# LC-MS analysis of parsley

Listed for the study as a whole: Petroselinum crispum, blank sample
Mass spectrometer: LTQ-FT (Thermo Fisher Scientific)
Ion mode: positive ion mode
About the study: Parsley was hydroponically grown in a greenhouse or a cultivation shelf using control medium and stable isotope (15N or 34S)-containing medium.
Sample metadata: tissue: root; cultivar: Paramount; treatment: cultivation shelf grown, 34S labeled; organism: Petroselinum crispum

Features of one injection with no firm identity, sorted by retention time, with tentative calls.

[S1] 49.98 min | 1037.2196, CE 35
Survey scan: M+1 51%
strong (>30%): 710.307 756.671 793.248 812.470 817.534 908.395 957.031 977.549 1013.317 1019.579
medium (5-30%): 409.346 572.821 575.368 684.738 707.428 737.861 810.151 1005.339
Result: Tentative composition C48H45O26+. Much of the strong signal is not assigned to this ion.

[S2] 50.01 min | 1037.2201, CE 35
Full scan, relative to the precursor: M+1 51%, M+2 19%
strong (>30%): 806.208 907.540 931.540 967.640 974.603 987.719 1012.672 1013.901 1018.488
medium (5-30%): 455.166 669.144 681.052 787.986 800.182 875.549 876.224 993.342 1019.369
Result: Tentative composition C48H45O26+. This scan alone may not settle the call. Much of the strong signal is not assigned to this ion.

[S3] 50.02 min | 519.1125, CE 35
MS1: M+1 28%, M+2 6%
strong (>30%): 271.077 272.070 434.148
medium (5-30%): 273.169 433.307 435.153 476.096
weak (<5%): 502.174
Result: Tentative composition C24H23O13+. This scan alone may not settle the call.

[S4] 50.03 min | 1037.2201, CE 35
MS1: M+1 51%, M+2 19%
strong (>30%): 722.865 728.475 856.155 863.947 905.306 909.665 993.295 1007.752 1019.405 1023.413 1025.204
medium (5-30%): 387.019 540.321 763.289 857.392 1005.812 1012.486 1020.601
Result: Tentative composition C48H45O26+. This scan alone may not settle the call. Much of the strong signal is not assigned to this ion.

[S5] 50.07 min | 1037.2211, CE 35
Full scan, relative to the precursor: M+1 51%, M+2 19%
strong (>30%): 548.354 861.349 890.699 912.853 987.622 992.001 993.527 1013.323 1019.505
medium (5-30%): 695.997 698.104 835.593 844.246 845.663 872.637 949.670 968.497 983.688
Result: Tentative composition C48H45O26+. This scan alone may not settle the call. Much of the strong signal is not assigned to this ion.

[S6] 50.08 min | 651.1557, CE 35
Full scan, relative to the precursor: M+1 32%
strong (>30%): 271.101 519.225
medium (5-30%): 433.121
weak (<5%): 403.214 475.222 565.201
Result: Composition C29H31O17+; not identified further. This scan alone may not settle the call.
Annotated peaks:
  271.101: C9H19O9+

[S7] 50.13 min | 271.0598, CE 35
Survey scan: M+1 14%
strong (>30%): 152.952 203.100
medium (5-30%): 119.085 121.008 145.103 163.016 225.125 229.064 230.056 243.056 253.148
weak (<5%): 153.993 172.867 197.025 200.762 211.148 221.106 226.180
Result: Tentative composition C15H11O5+. May be an in-source fragment. Much of the strong signal is not assigned to this ion.

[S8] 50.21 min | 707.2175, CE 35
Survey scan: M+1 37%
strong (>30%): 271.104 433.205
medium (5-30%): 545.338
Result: Tentative composition C33H39O17+. This scan alone may not settle the call.

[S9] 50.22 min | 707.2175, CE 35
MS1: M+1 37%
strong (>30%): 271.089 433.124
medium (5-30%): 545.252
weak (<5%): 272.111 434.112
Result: Tentative composition C33H39O17+. This scan alone may not settle the call. Much of the strong signal is not assigned to this ion.

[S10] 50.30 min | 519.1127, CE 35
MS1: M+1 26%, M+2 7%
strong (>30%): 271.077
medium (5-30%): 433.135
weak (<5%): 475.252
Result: Tentative composition C24H23O13+. This scan alone may not settle the call.
Annotated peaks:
  271.077: C19H11O2+
Possible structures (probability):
  O=C(O)CC(=O)OCC1OC(Oc2cc(O)c3c(=O)cc(-c4ccc(O)cc4)oc3c2)C(O)C(O)C1O as [M+H]+ 0.13
  Malonylgenistin, O=C(O)CC(=O)OCC1OC(Oc2cc(O)c3c(=O)c(-c4ccc(O)cc4)coc3c2)C(O)C(O)C1O as [M+H]+ 0.07
  Pelargonidin 3-O-(6-O-malonyl-glucoside), O=C(O)CC(=O)OCC1OC(Oc2cc3c(O)cc(O)cc3[o+]c2-c2ccc(O)cc2)C(O)C(O)C1O as [M]+ 0.07
  other 0.73

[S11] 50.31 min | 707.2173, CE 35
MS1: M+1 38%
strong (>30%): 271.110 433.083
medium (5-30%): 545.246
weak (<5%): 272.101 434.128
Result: Tentative composition C33H39O17+. This scan alone may not settle the call.

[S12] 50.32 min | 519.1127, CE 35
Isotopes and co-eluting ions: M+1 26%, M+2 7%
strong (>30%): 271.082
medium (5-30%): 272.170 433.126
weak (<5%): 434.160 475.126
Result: Tentative composition C24H23O13+. This scan alone may not settle the call.
Annotated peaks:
  271.082: C12H15O7+
Possible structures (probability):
  O=C(O)CC(=O)OCC1OC(Oc2cc(O)c3c(=O)cc(-c4ccc(O)cc4)oc3c2)C(O)C(O)C1O as [M+H]+ 0.13
  Malonylgenistin, O=C(O)CC(=O)OCC1OC(Oc2cc(O)c3c(=O)c(-c4ccc(O)cc4)coc3c2)C(O)C(O)C1O as [M+H]+ 0.07
  Pelargonidin 3-O-(6-O-malonyl-glucoside), O=C(O)CC(=O)OCC1OC(Oc2cc3c(O)cc(O)cc3[o+]c2-c2ccc(O)cc2)C(O)C(O)C1O as [M]+ 0.07
  other 0.73

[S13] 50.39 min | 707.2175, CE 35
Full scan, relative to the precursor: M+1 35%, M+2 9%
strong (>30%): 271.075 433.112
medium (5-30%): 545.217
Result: Tentative composition C33H39O17+. This scan alone may not settle the call.
Annotated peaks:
  271.075: C19H11O2+
  433.112: C21H21O10+

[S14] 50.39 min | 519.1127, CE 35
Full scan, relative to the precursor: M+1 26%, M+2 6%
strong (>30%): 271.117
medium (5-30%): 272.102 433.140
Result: Tentative composition C24H23O13+. This scan alone may not settle the call.

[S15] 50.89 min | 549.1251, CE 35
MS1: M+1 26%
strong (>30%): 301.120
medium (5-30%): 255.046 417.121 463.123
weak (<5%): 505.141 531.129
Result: Tentative composition C25H25O14+. This scan alone may not settle the call.

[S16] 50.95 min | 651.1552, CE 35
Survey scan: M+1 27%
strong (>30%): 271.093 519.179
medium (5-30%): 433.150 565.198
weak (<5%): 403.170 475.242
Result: Composition C29H31O17+; not identified further. This scan alone may not settle the call. Much of the strong signal is not assigned to this ion.

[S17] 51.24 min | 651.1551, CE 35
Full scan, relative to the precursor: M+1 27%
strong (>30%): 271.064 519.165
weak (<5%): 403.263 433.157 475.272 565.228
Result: Composition C29H31O17+; not identified further. This scan alone may not settle the call.

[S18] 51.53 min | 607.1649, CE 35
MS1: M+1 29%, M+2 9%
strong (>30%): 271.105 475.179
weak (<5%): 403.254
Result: Tentative composition C28H31O15+. This scan alone may not settle the call. Much of the strong signal is not assigned to this ion.

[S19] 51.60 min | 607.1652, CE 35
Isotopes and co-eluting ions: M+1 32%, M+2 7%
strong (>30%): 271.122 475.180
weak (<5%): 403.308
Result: Tentative composition C28H31O15+. This scan alone may not settle the call. Much of the strong signal is not assigned to this ion.

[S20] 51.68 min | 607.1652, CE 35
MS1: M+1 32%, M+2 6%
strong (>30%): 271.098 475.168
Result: Tentative composition C28H31O15+. This scan alone may not settle the call.
Annotated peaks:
  271.098: C16H15O4+

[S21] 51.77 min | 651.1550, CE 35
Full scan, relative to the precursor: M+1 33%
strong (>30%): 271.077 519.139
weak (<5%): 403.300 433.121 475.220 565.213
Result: Composition C29H31O17+; not identified further. This scan alone may not settle the call.

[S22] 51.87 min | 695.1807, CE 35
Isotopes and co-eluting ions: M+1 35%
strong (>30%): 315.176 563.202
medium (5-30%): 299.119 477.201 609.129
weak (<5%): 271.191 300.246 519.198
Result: Formula candidates: C25H36N4O17P+, score 0.08.

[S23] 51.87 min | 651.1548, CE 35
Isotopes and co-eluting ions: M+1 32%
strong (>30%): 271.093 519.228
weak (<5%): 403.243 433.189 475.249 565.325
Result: Composition C29H31O17+; not identified further. This scan alone may not settle the call. Much of the strong signal is not assigned to this ion.

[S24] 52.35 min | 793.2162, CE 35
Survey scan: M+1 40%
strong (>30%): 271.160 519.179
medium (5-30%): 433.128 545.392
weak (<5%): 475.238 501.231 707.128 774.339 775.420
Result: Tentative composition C34H42NaO20+. This scan alone may not settle the call.

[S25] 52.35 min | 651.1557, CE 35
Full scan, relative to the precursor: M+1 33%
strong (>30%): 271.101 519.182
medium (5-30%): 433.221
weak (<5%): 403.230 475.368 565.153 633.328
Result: Composition C29H31O17+; not identified further. This scan alone may not settle the call.
Annotated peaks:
  271.101: C9H19O9+
  565.153: C26H29O14+ loss of C3H2O3
